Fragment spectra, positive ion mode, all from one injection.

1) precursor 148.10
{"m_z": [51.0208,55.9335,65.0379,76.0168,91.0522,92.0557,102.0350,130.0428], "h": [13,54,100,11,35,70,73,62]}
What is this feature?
Likely inorganic or metal-containing ion. A better scan would help confirm this. The spectrum may be mixed. tR 5.6 min.

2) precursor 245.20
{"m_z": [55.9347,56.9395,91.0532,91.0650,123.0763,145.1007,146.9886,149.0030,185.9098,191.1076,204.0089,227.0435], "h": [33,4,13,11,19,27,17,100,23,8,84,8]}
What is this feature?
Likely inorganic or metal-containing ion. A better scan would help confirm this. tR 5.6 min.

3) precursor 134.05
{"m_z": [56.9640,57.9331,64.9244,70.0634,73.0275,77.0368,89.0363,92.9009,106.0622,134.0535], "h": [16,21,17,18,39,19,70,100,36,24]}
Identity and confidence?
Likely inorganic or metal-containing ion. A better scan would help confirm this. tR 5.6 min.

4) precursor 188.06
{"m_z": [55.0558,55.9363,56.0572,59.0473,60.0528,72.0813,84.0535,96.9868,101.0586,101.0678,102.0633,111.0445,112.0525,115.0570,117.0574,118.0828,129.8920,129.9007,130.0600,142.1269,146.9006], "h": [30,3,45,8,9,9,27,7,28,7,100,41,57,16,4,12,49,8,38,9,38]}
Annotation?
Likely inorganic or metal-containing ion. A better scan would help confirm this. tR 5.6 min.

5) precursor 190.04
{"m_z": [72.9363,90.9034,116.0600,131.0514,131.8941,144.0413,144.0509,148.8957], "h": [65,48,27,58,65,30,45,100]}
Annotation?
Likely inorganic or metal-containing ion. A better scan would help confirm this. The spectrum may be mixed. tR 5.6 min.

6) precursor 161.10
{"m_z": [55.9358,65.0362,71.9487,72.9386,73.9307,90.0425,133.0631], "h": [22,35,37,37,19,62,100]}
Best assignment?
Likely inorganic or metal-containing ion. A better scan would help confirm this. tR 5.6 min.

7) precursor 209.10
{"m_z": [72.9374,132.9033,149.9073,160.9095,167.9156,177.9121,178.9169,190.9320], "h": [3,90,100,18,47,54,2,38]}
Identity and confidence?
Likely inorganic or metal-containing ion. tR 5.6 min.

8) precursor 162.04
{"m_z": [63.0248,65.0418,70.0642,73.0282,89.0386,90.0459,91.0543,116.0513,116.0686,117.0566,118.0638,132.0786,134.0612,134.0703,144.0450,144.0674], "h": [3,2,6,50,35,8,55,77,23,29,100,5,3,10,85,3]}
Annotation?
Small ions: 73.0282 C3H5O2+. tR 5.6 min.

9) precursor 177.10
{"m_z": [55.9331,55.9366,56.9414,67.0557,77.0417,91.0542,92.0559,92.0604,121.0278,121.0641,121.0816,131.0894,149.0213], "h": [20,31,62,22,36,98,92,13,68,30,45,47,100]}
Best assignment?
Likely inorganic or metal-containing ion. A better scan would help confirm this. tR 5.6 min.

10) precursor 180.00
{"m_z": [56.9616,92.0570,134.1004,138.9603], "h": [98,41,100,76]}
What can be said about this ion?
Likely inorganic or metal-containing ion. tR 5.6 min.

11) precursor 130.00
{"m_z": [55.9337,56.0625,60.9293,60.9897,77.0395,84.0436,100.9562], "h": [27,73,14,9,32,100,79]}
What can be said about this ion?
Likely inorganic or metal-containing ion. A better scan would help confirm this. tR 5.6 min.

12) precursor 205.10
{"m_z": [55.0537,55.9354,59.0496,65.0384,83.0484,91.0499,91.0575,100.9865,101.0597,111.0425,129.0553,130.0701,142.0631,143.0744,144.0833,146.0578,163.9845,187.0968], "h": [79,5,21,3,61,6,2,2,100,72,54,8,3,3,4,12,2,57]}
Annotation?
Likely inorganic or metal-containing ion. A better scan would help confirm this. tR 5.6 min.

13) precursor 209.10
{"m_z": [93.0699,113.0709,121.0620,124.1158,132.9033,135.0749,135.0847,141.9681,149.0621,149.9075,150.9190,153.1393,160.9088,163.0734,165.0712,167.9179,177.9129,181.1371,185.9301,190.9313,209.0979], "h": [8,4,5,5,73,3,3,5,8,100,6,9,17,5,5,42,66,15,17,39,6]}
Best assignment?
Likely inorganic or metal-containing ion. tR 5.6 min.

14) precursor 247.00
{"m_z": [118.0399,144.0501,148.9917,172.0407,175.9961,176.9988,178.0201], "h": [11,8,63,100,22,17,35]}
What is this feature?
Likely inorganic or metal-containing ion. A better scan would help confirm this. tR 5.6 min.

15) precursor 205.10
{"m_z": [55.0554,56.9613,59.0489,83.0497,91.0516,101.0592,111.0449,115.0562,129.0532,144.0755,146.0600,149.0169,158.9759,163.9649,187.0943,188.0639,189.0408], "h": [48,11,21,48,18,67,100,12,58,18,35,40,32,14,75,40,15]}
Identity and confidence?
Likely inorganic or metal-containing ion. A better scan would help confirm this. tR 5.6 min.

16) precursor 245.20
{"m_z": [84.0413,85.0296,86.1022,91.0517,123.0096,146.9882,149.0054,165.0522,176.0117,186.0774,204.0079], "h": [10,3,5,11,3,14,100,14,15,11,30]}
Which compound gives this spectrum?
Likely inorganic or metal-containing ion. A better scan would help confirm this. tR 5.6 min.

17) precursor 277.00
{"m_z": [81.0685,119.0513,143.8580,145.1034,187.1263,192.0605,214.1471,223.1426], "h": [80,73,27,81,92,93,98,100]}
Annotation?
Likely inorganic or metal-containing ion. A better scan would help confirm this. tR 5.6 min.

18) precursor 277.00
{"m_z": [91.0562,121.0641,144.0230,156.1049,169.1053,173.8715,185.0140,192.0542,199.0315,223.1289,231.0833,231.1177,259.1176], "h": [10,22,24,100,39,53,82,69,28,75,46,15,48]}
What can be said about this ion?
Likely inorganic or metal-containing ion. A better scan would help confirm this. tR 5.6 min.

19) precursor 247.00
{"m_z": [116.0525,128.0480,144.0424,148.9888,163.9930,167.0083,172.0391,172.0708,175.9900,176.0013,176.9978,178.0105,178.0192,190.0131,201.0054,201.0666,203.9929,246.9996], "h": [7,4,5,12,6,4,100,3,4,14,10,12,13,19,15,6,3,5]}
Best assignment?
Likely inorganic or metal-containing ion. A better scan would help confirm this. tR 5.6 min.

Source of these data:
Species: Mus musculus
Acquired on: ABI Sciex 5600 TripleTOF
Study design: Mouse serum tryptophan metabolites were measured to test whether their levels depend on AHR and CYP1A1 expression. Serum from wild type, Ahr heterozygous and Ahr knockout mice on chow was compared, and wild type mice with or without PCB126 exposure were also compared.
Sample metadata: treatment: none (chow diet); material: serum; genotype: Ahr heterozygous (Ahr+/-)
Study: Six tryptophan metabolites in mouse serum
